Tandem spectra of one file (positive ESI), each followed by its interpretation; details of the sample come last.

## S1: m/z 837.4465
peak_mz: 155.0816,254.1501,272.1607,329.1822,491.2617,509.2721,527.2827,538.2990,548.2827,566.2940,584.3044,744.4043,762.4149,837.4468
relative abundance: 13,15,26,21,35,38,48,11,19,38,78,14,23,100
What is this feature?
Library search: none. No confident formula. Neutral losses: C2H5NO2 to 762.4149. Small ions: 155.0816 C7H11N2O2+. RT 2.3 min.

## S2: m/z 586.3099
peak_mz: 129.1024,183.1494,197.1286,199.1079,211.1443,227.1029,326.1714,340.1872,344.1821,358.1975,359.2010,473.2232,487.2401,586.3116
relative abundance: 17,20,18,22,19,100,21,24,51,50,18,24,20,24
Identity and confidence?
Ion C26H44N5O10+, likely [M+H]+ of C26H43N5O10; structure open. RT 2.3 min.
Peaks: 586.3116: C26H44N5O10+ precursor; 487.2401: C21H35N4O9+ (loss of C5H9NO); 473.2232: C20H33N4O9+ (loss of C6H11NO); 358.1975: C16H28N3O6+; 344.1821: C15H26N3O6+; 340.1872: C16H26N3O5+; 326.1714: C15H24N3O5+; 227.1029: C10H15N2O4+; 211.1443: C11H19N2O2+; 199.1079: C9H15N2O3+; 197.1286: C10H17N2O2+; 183.1494: C10H19N2O+

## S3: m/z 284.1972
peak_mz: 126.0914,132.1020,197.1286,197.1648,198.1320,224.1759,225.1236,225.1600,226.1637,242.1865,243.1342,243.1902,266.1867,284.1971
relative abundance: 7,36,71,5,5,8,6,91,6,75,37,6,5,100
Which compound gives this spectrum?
The ion is C14H26N3O3+. This scan alone may not settle the call. RT 2.3 min.
Candidates for C14H25N3O3 [M+H]+, with the chance of each: 0.11 CC(=O)NCCCCC1NC(=O)C(CC(C)C)NC1=O (in silico); 0.89 not listed
Peaks: 284.1971: C14H26N3O3+ precursor; 266.1867: C14H24N3O2+ (loss of H2O); 242.1865: C12H24N3O2+ (loss of C2H2O); 225.1600: C12H21N2O2+ (loss of C2H5NO); 225.1236: C11H17N2O3+ (loss of C3H9N); 224.1759: C12H22N3O+ (loss of C2H4O2); 197.1648: C11H21N2O+ (loss of C3H5NO2); 197.1286: C10H17N2O2+ (loss of C4H9NO); 132.1020: C6H14NO2+ (loss of C8H12N2O); 126.0914: C7H12NO+ (loss of C7H14N2O2)

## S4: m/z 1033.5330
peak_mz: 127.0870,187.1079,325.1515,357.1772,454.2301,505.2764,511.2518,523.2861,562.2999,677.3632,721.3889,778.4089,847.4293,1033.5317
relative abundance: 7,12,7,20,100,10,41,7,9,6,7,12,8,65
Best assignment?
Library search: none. No confident formula. Small ions: 127.0870 C6H11N2O+. RT 2.3 min.

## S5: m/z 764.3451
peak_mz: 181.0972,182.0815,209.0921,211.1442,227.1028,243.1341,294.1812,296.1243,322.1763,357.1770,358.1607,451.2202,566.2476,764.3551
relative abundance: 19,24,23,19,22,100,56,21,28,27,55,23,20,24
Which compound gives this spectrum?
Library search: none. No confident formula. RT 2.3 min.

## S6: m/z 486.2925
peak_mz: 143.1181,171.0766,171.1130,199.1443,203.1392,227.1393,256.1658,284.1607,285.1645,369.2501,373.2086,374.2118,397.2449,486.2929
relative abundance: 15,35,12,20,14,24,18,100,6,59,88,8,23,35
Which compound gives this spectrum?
Ion C22H40N5O7+, likely [M+H]+ of C22H39N5O7; structure open. RT 2.3 min.
Peaks: 486.2929: C22H40N5O7+ precursor; 397.2449: C19H33N4O5+ (loss of C3H7NO2); 373.2086: C16H29N4O6+ (loss of C6H11NO); 369.2501: C18H33N4O4+ (loss of C4H7NO3); 284.1607: C13H22N3O4+; 256.1658: C12H22N3O3+; 227.1393: C11H19N2O3+; 203.1392: C9H19N2O3+; 199.1443: C10H19N2O2+; 171.1130: C8H15N2O2+; 171.0766: C7H11N2O3+; 143.1181: C7H15N2O+

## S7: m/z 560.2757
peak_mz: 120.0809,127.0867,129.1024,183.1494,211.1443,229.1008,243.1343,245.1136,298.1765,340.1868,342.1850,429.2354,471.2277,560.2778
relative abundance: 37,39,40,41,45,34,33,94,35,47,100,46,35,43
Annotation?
Ion C24H42N5O8S+, likely [M+H]+ of C24H41N5O8S; structure open. RT 2.4 min.
Peaks: 560.2778: C24H42N5O8S+ precursor; 471.2277: C21H35N4O6S+ (loss of C3H7NO2); 429.2354: C19H33N4O7+ (loss of C5H9NOS); 342.1850: C16H28N3O3S+; 340.1868: C16H26N3O5+; 298.1765: C14H24N3O4+; 245.1136: C10H17N2O5+; 243.1343: C11H19N2O4+; 211.1443: C11H19N2O2+; 183.1494: C10H19N2O+; 127.0867: C6H11N2O+; 120.0809: C8H10N+

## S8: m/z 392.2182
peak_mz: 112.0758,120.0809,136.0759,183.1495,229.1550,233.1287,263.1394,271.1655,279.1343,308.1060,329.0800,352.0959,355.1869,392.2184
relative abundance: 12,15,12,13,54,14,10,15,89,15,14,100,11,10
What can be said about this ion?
The ion is C20H30N3O5+. RT 2.4 min.
Peaks: 392.2184: C20H30N3O5+ precursor; 279.1343: C14H19N2O4+ (loss of C6H11NO); 271.1655: C13H23N2O4+ (loss of C7H7NO); 263.1394: C14H19N2O3+ (loss of C6H11NO2); 233.1287: C13H17N2O2+ (loss of C7H13NO3); 229.1550: C11H21N2O3+ (loss of C9H9NO2); 183.1495: C10H19N2O+; 136.0759: C8H10NO+; 120.0809: C8H10N+; 112.0758: C6H10NO+

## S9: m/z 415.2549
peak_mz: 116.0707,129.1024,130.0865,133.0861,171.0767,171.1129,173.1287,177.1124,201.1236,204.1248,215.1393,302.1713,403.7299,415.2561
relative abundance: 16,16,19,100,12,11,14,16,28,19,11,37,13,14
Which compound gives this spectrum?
Ion C19H35N4O6+, likely [M+H]+ of C19H34N4O6; structure open. This scan alone may not settle the call. RT 2.4 min.
Peaks: 415.2561: C19H35N4O6+ precursor; 302.1713: C13H24N3O5+ (loss of C6H11NO); 215.1393: C10H19N2O3+; 201.1236: C9H17N2O3+; 177.1124: C8H17O4+; 173.1287: C8H17N2O2+; 171.1129: C8H15N2O2+; 171.0767: C7H11N2O3+; 133.0861: C6H13O3+; 130.0865: C6H12NO2+; 116.0707: C5H10NO2+

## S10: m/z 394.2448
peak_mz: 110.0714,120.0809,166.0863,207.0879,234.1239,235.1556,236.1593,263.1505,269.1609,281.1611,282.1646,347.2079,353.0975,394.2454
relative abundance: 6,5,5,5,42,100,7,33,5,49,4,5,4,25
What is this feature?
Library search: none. Ranked ion formulas (unconfirmed): C19H32N5O4+ (score 0.89, explains 78%). If right, neutral C19H31N5O4, [M+H]+. If C19H32N5O4+: fragments: 347.2079 C18H27N4O3+, 281.1611 C13H21N4O3+, 269.1609 C12H21N4O3+, 263.1505 C13H19N4O2+, 235.1556 C12H19N4O+, 234.1239 C12H16N3O2+, 207.0879 C9H11N4O2+, 166.0863 C9H12NO2+, 120.0809 C8H10N+, 110.0714 C5H8N3+. RT 2.4 min.

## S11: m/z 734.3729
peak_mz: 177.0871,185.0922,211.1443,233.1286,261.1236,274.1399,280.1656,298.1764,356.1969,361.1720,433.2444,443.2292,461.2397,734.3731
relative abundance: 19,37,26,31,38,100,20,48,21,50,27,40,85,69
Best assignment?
Ion C34H52N7O11+, likely [M+H]+ of C34H51N7O11; structure open. RT 2.4 min.
Peaks: 734.3731: C34H52N7O11+ precursor; 356.1969: C20H26N3O3+; 298.1764: C14H24N3O4+; 280.1656: C14H22N3O3+; 274.1399: C11H20N3O5+; 261.1236: C14H17N2O3+; 233.1286: C13H17N2O2+; 211.1443: C11H19N2O2+; 185.0922: C8H13N2O3+; 177.0871: C6H13N2O4+

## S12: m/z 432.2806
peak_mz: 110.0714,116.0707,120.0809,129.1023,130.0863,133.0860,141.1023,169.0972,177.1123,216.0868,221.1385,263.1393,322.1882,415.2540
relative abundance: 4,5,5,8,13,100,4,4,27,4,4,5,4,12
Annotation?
Likely Nonaethylene glycol, OCCOCCOCCOCCOCCOCCOCCOCCOCCO (C18H38O10, [M+NH4]+). RT 2.4 min.
Candidates for C18H38O10 [M+NH4]+, with the chance of each: 0.87 Nonaethylene glycol, OCCOCCOCCOCCOCCOCCOCCOCCOCCO; 0.13 not listed
Peaks: 415.2540: C18H39O10+ (loss of NH3); 221.1385: C10H21O5+ (*CCOCCOCCOCCOCCO); 216.0868: C9H14NO5+; 177.1123: C8H17O4+ (*CCOCCOCCOCCO); 133.0860: C6H13O3+ (*CCOCCOCCO)

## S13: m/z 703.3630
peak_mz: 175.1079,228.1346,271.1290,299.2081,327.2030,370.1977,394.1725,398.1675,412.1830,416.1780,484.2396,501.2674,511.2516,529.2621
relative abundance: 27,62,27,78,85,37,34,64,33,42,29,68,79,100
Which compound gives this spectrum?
Ion formula probably C29H51N8O12+. RT 2.5 min.
Peaks: 529.2621: C22H37N6O9+ (loss of C7H14N2O3); 299.2081: C14H27N4O3+; 271.1290: C12H19N2O5+; 228.1346: C10H18N3O3+; 175.1079: C7H15N2O3+

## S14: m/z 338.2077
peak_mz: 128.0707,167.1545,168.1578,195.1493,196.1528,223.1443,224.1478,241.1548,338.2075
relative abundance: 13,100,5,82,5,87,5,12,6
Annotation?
Ion C17H28N3O4+, likely [M+H]+ of C17H27N3O4; structure open. Class: Carboxylic acids and derivatives. RT 2.5 min.
Peaks: 338.2075: C17H28N3O4+ precursor; 241.1548: C12H21N2O3+ (loss of C5H7NO); 223.1443: C12H19N2O2+ (loss of C5H9NO2); 195.1493: C11H19N2O+ (loss of C6H9NO3); 167.1545: C10H19N2+ (loss of C7H9NO4); 128.0707: C6H10NO2+

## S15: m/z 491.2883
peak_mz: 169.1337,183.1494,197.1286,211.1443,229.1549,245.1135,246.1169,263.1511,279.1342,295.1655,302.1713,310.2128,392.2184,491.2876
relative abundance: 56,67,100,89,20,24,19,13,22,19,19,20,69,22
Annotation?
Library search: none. No confident formula. Small ions: 169.1337 C9H17N2O+. RT 2.5 min.

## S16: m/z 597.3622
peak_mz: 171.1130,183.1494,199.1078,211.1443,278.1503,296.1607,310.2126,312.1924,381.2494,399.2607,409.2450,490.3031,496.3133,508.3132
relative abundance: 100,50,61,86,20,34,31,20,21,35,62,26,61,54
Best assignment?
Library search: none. Ranked ion formulas (unconfirmed): C28H49N6O8+ (score 0.21, explains 100%). Small ions: 171.1130 C8H15N2O2+. RT 2.5 min.

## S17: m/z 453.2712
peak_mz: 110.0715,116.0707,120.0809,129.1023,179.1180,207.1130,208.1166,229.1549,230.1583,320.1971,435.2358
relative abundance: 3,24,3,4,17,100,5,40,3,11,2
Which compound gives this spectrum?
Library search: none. Ranked ion formulas (unconfirmed): C22H37N4O6+ (score 0.44, explains 96%). Small ions: 116.0707 C5H10NO2+. RT 2.5 min.

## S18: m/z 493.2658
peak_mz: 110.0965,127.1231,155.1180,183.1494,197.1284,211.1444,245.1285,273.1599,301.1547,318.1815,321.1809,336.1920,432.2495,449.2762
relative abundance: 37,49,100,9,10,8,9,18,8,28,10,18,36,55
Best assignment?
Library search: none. Ranked ion formulas (unconfirmed): C24H37N4O7+ (score 0.29, explains 94%). Neutral losses: CO2 to 449.2762. Small ions: 155.1180 C8H15N2O+, 127.1231 C7H15N2+, 110.0965 C7H12N+. RT 2.5 min.

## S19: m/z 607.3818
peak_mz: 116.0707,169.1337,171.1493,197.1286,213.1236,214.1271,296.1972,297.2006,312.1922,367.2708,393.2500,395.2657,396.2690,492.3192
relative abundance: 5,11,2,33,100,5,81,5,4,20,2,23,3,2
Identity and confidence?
[M+H]+ of C30H50N6O7; a weak lead is CC(C)C(NC(=O)C1CCCN1)C(=O)NC(C(=O)NC(C(=O)N1CCCC1C(=O)N1CCCC1C(=O)O)C(C)C)C(C)C or something close to it. Class: Polypeptides. RT 2.5 min.
Candidates for C30H50N6O7 [M+H]+, with the chance of each: 0.65 CC(C)C(NC(=O)C1CCCN1)C(=O)NC(C(=O)NC(C(=O)N1CCCC1C(=O)N1CCCC1C(=O)O)C(C)C)C(C)C; 0.04 CC(C)C(N)C(=O)N1CCCC1C(=O)NC(C(=O)NC(C(=O)N1CCCC1C(=O)N1CCCC1C(=O)O)C(C)C)C(C)C (in silico); 0.31 not listed
Peaks: 395.2657: C20H35N4O4+; 312.1922: C15H26N3O4+; 296.1972: C15H26N3O3+; 213.1236: C10H17N2O3+; 197.1286: C10H17N2O2+; 169.1337: C9H17N2O+; 116.0707: C5H10NO2+

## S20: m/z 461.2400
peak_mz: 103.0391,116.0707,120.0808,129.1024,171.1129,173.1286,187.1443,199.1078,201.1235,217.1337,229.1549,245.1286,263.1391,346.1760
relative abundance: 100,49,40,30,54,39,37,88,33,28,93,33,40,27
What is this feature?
Ion formula probably C23H33N4O6+. This ion alone may not settle the call. RT 2.5 min.
Peaks: 346.1760: C18H24N3O4+ (loss of C5H9NO2); 263.1391: C14H19N2O3+ (loss of C9H14N2O3); 245.1286: C14H17N2O2+; 229.1549: C11H21N2O3+; 217.1337: C13H17N2O+; 201.1235: C9H17N2O3+; 199.1078: C9H15N2O3+; 187.1443: C9H19N2O2+; 173.1286: C8H17N2O2+; 171.1129: C8H15N2O2+; 120.0808: C8H10N+; 116.0707: C5H10NO2+; 103.0391: C4H7O3+

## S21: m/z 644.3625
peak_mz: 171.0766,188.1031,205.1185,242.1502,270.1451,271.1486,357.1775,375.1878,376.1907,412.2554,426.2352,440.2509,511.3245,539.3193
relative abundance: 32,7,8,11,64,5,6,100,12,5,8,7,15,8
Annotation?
Ion C28H50N7O10+, likely [M+H]+ of C28H49N7O10; structure open. RT 2.6 min.
Peaks: 539.3193: C25H43N6O7+ (loss of C3H7NO3); 375.1878: C15H27N4O7+; 357.1775: C15H25N4O6+; 270.1451: C12H20N3O4+; 242.1502: C11H20N3O3+; 205.1185: C8H17N2O4+; 188.1031: C7H14N3O3+; 171.0766: C7H11N2O3+

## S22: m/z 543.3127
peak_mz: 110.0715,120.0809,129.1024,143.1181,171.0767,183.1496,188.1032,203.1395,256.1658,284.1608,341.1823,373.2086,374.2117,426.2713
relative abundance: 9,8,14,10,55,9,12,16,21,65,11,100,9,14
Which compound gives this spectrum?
Ion C24H43N6O8+, likely [M+H]+ of C24H42N6O8; structure open. RT 2.6 min.
Peaks: 426.2713: C20H36N5O5+ (loss of C4H7NO3); 373.2086: C16H29N4O6+ (loss of C8H14N2O2); 341.1823: C15H25N4O5+; 284.1608: C13H22N3O4+; 256.1658: C12H22N3O3+; 203.1395: C9H19N2O3+; 188.1032: C7H14N3O3+; 183.1496: C10H19N2O+; 171.0767: C7H11N2O3+; 143.1181: C7H15N2O+; 120.0809: C8H10N+; 110.0715: C5H8N3+

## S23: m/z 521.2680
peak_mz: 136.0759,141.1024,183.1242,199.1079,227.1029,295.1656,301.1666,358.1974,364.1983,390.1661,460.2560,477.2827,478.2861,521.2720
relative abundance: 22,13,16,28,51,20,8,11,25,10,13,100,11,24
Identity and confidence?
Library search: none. No confident formula. Small ions: 141.1024 C7H13N2O+, 136.0759 C8H10NO+. RT 2.6 min.

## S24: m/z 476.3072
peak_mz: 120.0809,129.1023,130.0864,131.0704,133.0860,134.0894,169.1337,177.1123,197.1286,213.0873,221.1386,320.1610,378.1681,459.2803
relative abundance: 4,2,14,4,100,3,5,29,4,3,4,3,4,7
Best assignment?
Likely decaethylene glycol, OCCOCCOCCOCCOCCOCCOCCOCCOCCOCCO or a close isomer (C20H42O11, [M+NH4]+). RT 2.6 min.
Candidates for C20H42O11 [M+NH4]+, with the chance of each: 0.37 decaethylene glycol, OCCOCCOCCOCCOCCOCCOCCOCCOCCOCCO; 0.63 not listed
Peaks: 459.2803: C20H43O11+ (loss of NH3); 177.1123: C8H17O4+; 133.0860: C6H13O3+

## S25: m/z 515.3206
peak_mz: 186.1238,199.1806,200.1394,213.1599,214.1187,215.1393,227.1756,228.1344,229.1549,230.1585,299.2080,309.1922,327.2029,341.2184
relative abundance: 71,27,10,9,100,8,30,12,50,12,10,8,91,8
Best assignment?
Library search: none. No confident formula. RT 2.6 min.

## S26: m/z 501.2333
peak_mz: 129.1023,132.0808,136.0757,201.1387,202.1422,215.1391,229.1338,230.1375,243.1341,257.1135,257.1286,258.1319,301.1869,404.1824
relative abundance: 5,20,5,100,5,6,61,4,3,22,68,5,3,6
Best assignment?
Ion formula probably C25H33N4O7+. RT 2.6 min.
Peaks: 404.1824: C20H26N3O6+ (loss of C5H7NO); 257.1286: C15H17N2O2+; 257.1135: C11H17N2O5+; 229.1338: C14H17N2O+; 215.1391: C10H19N2O3+; 201.1387: C13H17N2+; 136.0757: C8H10NO+; 132.0808: C9H10N+

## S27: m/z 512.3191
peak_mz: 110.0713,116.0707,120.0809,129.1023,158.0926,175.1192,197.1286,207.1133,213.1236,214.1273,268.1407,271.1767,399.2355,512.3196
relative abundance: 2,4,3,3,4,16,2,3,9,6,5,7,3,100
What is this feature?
Ion C23H42N7O6+, likely [M+H]+ of C23H41N7O6; structure open. RT 2.6 min.
Peaks: 512.3196: C23H42N7O6+ precursor; 399.2355: C17H31N6O5+ (loss of C6H11NO); 271.1767: C12H23N4O3+; 268.1407: C11H18N5O3+; 213.1236: C10H17N2O3+; 207.1133: C11H15N2O2+; 197.1286: C10H17N2O2+; 175.1192: C6H15N4O2+; 158.0926: C6H12N3O2+; 120.0809: C8H10N+; 116.0707: C5H10NO2+; 110.0713: C5H8N3+

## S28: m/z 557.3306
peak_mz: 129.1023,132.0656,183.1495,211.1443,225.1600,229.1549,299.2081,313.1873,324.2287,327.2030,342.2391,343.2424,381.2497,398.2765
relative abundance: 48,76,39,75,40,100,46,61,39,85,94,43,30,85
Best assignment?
Ion C25H45N6O8+, likely [M+H]+ of C25H44N6O8; structure open. RT 2.6 min.
Peaks: 342.2391: C17H32N3O4+; 327.2030: C15H27N4O4+; 324.2287: C17H30N3O3+; 313.1873: C14H25N4O4+; 299.2081: C14H27N4O3+; 229.1549: C11H21N2O3+; 225.1600: C12H21N2O2+; 211.1443: C11H19N2O2+; 183.1495: C10H19N2O+; 132.0656: C5H10NO3+

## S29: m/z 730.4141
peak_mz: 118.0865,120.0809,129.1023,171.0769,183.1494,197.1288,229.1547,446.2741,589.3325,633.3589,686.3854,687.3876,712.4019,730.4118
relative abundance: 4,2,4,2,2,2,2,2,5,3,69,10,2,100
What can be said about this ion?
[M+Na]+ of C34H57N7O9; a weak lead is CC(C)C(NC(=O)C(NC(=O)C1CCCN1C(=O)C(N)C(C)O)C(C)C)C(=O)NC(C(=O)N1CCCC1C(=O)N1CCCC1C(=O)O)C(C)C or something close to it. This ion alone may not settle the call. RT 2.7 min.
Peaks: 730.4118: C34H57N7NaO9+ precursor; 589.3325: C27H46N6NaO7+ (loss of C7H11NO2); 118.0865: C5H12NO2+

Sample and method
Organism: Rhodococcus sp. OK270
Acquired on: Q Exactive
Extract: methanol-water (1:1)
Method: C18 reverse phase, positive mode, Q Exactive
Material: culture supernatant
Medium: R2A
Strain: Rhodococcus sp. OK270
Dataset: Populus trees 153 microbial isolates
Tags: Populus tree, Plant-microbiome
MassIVE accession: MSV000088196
